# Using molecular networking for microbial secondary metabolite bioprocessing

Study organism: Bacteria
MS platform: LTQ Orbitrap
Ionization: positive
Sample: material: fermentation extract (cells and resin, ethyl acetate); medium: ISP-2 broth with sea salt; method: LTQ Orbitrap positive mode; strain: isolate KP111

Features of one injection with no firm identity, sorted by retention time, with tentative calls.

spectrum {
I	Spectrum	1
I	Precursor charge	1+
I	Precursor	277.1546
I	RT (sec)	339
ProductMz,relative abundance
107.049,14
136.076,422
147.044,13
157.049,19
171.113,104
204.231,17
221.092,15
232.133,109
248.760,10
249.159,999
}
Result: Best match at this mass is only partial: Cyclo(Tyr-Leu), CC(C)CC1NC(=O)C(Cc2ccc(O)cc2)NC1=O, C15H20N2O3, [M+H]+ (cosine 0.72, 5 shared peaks). Small ions: 171.113 C8H15N2O2+, 136.076 C8H10NO+.

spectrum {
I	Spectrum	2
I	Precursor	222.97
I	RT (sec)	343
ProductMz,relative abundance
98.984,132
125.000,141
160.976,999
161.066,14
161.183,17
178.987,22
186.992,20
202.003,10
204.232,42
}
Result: Likely calcium adduct ion: CaC8H6NO2Cl+. Estimated probability 0.63.

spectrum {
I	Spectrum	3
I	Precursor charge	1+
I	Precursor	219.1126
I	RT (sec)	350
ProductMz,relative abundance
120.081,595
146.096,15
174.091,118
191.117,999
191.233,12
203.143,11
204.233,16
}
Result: Small ions: 120.081 C8H10N+.

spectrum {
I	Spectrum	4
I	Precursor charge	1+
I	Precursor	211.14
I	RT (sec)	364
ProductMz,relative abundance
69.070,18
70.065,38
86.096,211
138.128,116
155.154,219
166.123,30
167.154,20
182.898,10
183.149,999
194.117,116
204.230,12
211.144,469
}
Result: Small ions: 155.154 C9H19N2+, 138.128 C9H16N+, 86.096 C5H12N+.

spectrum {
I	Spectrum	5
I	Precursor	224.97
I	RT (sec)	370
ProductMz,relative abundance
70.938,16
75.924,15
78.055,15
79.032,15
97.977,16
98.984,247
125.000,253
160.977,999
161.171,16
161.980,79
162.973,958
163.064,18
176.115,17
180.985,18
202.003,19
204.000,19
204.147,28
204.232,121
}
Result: Reads as inorganic or metal-containing ion. Estimated probability 0.80.

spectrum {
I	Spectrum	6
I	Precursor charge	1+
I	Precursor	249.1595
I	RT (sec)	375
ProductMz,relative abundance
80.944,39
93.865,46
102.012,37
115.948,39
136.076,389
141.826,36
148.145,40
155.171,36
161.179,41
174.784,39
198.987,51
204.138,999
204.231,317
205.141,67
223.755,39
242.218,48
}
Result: Small ions: 136.076 C8H10NO+.

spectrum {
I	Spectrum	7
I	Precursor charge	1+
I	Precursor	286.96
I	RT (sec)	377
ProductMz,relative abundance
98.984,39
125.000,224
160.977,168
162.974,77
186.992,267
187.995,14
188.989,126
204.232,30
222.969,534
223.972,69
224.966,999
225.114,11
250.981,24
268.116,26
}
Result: Reads as inorganic or metal-containing ion. Estimated probability 0.80.

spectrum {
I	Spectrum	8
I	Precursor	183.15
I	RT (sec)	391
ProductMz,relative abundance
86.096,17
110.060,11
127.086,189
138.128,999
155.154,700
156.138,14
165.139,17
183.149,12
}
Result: Small ions: 155.154 C9H19N2+, 138.128 C9H16N+, 127.086 C6H11N2O+.

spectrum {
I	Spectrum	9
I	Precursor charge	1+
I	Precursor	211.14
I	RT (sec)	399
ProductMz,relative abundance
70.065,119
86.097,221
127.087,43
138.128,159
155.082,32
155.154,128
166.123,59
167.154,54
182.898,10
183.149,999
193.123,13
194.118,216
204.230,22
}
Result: Small ions: 155.154 C9H19N2+, 138.128 C9H16N+, 86.097 C5H12N+, 70.065 C4H8N+.

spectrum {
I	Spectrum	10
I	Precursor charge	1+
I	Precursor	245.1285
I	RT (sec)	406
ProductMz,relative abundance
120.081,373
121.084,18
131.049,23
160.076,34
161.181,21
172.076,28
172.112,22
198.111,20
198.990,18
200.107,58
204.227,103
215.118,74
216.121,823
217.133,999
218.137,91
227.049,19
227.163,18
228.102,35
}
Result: Small ions: 120.081 C8H10N+.

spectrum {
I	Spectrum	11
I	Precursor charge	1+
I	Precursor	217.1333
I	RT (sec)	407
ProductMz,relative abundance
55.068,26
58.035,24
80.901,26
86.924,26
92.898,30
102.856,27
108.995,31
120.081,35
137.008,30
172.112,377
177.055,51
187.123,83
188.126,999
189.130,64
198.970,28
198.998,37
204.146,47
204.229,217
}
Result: Small ions: 172.112 C12H14N+.

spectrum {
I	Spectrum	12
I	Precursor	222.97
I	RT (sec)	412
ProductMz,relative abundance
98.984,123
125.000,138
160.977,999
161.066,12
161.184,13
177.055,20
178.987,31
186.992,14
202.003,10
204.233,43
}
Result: Likely calcium adduct ion: CaC8H6NO2Cl+. Estimated probability 0.63.

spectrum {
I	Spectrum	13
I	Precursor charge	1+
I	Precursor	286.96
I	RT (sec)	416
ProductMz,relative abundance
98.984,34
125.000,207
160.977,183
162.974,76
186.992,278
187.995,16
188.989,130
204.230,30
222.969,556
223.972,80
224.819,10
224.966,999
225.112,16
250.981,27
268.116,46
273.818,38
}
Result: Reads as inorganic or metal-containing ion. Estimated probability 0.80.

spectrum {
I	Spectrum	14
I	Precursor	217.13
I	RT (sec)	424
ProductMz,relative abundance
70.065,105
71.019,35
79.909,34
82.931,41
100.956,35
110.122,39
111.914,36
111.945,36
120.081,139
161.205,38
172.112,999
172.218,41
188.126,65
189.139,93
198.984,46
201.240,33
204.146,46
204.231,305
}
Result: Small ions: 120.081 C8H10N+, 70.065 C4H8N+.

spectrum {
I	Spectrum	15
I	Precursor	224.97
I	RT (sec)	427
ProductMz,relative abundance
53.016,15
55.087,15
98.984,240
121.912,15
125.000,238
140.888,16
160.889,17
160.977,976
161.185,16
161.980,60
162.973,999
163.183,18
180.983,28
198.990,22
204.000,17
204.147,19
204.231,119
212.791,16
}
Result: Reads as inorganic or metal-containing ion. Estimated probability 0.80.

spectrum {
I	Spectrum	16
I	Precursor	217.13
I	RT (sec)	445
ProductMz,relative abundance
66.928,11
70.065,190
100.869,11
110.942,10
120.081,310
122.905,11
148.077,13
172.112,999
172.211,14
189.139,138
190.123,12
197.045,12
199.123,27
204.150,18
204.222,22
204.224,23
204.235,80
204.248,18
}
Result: Small ions: 120.081 C8H10N+, 70.065 C4H8N+.

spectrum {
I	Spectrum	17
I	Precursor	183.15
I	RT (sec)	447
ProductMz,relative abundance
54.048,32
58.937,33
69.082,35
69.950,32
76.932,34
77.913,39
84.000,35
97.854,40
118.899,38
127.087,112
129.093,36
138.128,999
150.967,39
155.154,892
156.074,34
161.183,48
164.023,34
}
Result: Small ions: 155.154 C9H19N2+, 138.128 C9H16N+, 127.087 C6H11N2O+.

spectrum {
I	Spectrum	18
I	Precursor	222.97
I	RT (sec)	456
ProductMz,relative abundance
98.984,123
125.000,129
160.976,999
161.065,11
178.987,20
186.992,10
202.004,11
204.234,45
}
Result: Likely calcium adduct ion: CaC8H6NO2Cl+. Estimated probability 0.63.

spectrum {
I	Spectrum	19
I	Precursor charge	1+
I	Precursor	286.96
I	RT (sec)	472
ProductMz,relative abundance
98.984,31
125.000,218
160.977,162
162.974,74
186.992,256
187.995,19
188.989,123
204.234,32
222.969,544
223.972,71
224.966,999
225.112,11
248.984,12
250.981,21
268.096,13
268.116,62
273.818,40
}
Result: Reads as inorganic or metal-containing ion. Estimated probability 0.80.

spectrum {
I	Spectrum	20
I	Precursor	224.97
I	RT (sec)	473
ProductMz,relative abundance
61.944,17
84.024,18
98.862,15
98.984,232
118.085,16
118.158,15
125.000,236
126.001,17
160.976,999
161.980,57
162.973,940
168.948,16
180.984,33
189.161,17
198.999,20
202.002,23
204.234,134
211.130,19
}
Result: Reads as inorganic or metal-containing ion. Estimated probability 0.80.

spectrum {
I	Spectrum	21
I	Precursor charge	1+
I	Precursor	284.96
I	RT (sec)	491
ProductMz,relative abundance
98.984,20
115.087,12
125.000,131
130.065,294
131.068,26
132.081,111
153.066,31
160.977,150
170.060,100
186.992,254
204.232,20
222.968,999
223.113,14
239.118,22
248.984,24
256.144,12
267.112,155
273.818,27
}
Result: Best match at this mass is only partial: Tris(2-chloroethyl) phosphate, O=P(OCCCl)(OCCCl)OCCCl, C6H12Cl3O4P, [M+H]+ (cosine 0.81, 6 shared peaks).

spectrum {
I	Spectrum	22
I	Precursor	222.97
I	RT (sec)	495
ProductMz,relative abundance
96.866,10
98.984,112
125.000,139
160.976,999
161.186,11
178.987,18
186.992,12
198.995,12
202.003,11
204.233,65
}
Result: Likely calcium adduct ion: CaC8H6NO2Cl+. Estimated probability 0.63.

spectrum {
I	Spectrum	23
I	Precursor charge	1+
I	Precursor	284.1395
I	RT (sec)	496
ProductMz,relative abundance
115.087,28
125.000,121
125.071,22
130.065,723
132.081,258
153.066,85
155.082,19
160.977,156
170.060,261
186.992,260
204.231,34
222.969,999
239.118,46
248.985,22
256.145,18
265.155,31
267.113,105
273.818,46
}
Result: Small ions: 153.066 C7H9N2O2+, 132.081 C9H10N+, 130.065 C9H8N+.

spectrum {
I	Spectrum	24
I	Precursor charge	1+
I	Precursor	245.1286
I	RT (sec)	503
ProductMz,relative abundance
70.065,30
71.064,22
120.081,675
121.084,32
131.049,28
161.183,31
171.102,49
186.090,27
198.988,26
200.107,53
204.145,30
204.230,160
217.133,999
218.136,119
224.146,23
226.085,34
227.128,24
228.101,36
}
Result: Small ions: 120.081 C8H10N+.

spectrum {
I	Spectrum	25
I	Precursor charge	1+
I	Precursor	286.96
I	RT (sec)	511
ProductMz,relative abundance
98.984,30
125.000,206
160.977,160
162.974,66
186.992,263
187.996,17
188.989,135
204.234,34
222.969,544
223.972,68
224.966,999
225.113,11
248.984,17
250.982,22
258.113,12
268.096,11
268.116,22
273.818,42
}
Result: Reads as inorganic or metal-containing ion. Estimated probability 0.80.
